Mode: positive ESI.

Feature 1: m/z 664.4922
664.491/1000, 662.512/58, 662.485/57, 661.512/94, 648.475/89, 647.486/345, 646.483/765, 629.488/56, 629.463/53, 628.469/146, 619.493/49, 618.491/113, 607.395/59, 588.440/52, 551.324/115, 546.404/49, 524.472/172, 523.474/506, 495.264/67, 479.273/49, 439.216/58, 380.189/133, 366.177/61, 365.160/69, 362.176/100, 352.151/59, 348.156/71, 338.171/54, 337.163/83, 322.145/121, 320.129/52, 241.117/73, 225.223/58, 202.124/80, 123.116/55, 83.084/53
Ion formula C42H66NO5+; adduct and structure open. A better scan would help confirm this. tR 13.1 min.

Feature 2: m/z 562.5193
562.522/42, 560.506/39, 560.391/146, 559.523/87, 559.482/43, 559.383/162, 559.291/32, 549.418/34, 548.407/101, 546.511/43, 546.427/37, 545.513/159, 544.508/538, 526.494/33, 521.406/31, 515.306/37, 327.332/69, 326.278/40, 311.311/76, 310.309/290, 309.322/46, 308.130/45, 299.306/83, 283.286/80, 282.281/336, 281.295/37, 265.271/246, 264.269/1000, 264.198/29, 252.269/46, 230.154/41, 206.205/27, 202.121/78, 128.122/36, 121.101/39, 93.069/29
Likely formula C36H67NO3 ([M+H]+, ion C36H68NO3+). A better scan would help confirm this. tR 13.4 min.
Peak assignments: 562.522 C36H68NO3+ precursor; 544.508 C36H66NO2+ (loss of H2O); 310.309 C20H40NO+; 264.269 C18H34N+; 230.154 C15H20NO+

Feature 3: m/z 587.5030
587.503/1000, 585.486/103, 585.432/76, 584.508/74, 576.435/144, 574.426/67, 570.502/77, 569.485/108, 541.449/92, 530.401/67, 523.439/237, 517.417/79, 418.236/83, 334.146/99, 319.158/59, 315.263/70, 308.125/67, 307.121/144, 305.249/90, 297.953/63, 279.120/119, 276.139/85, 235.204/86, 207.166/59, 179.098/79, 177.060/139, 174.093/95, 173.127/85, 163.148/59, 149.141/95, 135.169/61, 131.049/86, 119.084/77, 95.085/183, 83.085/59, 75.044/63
Tentative composition C38H67O4+. tR 13.7 min.

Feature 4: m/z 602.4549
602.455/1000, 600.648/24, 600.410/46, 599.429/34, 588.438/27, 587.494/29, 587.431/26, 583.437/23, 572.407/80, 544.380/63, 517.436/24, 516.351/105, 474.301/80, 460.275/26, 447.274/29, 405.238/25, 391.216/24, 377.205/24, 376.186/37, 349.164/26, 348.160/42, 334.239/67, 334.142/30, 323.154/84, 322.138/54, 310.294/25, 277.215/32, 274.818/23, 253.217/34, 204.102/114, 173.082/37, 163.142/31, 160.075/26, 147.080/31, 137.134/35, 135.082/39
Fragments with one fitting formula: 173.082 C9H9N4+. tR 12.6 min.

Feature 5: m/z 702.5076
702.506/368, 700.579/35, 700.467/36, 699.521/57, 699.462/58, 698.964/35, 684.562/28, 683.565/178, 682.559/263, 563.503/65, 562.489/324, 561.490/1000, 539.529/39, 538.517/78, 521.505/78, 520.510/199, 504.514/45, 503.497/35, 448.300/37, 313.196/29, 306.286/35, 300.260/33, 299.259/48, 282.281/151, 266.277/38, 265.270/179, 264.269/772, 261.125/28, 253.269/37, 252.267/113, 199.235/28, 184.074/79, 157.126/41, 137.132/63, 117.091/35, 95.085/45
Ion formula C38H73NO8P+; adduct and structure open. A better scan would help confirm this. tR 12.6 min.

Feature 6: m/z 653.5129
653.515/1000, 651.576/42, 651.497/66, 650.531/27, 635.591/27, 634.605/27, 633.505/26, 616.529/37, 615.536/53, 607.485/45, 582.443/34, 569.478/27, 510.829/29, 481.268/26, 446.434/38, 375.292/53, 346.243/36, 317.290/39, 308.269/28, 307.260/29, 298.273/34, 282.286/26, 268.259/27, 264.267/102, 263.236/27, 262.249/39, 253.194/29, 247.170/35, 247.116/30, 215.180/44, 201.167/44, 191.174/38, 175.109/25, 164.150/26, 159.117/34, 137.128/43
Mass differences fit HF to 633.505. Fragments with one fitting formula: 159.117 C12H15+. tR 14.0 min.

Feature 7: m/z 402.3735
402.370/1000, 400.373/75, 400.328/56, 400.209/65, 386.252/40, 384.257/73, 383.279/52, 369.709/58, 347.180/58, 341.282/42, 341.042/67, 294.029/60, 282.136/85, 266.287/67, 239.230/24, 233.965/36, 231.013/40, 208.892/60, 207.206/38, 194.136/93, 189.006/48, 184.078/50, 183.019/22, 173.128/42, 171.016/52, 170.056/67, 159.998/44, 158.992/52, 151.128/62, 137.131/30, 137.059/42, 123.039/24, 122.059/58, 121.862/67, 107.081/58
Fragments with one fitting formula: 173.128 C8H17N2O2+, 170.056 C6H8N3O3+, 107.081 C3H11N2O2+. tR 13.1 min.

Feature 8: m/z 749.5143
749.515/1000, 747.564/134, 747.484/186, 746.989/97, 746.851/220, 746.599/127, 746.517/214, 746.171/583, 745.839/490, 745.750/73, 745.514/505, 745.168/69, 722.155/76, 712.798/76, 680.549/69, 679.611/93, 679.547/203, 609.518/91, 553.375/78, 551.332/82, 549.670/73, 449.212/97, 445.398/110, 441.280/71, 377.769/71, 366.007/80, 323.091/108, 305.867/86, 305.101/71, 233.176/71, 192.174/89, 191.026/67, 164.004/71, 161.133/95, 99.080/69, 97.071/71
Fragments with one fitting formula: 161.133 C12H17+, 99.080 C6H11O+. tR 14.2 min.

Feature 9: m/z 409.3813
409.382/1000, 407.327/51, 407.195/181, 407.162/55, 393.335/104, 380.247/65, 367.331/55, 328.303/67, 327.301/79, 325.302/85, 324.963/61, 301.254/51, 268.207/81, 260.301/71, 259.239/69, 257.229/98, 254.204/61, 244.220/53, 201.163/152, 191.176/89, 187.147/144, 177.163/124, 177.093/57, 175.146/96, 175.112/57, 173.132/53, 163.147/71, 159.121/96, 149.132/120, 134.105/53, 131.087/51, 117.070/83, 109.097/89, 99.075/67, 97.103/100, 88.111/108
Tentative composition C30H49+. A better scan would help confirm this. tR 12.9 min.

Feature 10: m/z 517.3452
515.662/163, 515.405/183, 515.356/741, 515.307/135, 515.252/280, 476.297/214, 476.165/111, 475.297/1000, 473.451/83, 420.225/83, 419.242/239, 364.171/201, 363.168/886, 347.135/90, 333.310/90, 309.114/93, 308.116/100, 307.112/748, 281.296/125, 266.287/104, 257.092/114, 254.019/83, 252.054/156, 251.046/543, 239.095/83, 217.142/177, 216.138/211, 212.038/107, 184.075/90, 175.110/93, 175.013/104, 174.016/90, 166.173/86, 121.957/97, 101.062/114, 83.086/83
Mass differences fit C3H6 to 475.297. Fragments with one fitting formula: 83.086 C6H11+. tR 12.5 min.

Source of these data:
Species: Mus musculus
Instrument: maXis
Study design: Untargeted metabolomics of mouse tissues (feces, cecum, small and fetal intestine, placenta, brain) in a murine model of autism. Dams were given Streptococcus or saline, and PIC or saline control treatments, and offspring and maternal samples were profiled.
Project: CalTech murine model autism study
Tags: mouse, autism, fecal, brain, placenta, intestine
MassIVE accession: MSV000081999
